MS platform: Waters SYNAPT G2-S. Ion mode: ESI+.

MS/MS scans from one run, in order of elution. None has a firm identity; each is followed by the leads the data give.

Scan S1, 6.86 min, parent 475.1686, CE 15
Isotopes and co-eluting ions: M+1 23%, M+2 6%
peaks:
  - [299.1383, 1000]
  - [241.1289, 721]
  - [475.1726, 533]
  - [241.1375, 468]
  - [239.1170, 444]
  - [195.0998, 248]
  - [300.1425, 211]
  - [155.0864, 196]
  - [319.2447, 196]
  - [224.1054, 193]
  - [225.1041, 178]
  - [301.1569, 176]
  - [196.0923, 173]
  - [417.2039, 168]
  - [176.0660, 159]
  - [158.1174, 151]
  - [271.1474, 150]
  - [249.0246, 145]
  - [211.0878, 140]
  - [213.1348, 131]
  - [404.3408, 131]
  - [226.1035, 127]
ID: Mass differences fit C6H8O6 to 299.1383. Low-mass fragments fit 155.0864 C12H11+.

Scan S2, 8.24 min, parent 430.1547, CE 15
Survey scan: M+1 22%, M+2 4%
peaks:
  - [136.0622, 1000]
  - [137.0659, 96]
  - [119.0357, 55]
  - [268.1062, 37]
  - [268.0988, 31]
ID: Tentatively Nc1ncnc2c1ncn2C1OC(CO)C(OC2OC(CO)C(O)C(O)C2O)C1O or a related isomer (C16H23N5O9, [M+H]+).
Structure candidates for C16H23N5O9 [M+H]+, most likely first: 24% Nc1ncnc2c1ncn2C1OC(CO)C(OC2OC(CO)C(O)C(O)C2O)C1O; 7% Nc1ncnc2c1ncn2C1OC(COC2OC(CO)C(O)C(O)C2O)C(O)C1O (in silico); 69% other
Annotated peaks: 119.0357 C5H3N4+; 136.0622 C5H6N5+

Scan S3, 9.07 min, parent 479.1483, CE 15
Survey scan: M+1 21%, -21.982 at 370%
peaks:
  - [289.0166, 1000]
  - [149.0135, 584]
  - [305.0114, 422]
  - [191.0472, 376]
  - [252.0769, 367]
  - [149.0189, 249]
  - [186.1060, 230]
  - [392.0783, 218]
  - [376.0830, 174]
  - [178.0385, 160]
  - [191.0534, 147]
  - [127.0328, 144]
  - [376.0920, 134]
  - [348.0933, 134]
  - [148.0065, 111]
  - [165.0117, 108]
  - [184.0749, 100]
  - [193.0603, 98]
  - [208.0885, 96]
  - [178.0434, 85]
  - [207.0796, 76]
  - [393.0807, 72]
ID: Unassigned.
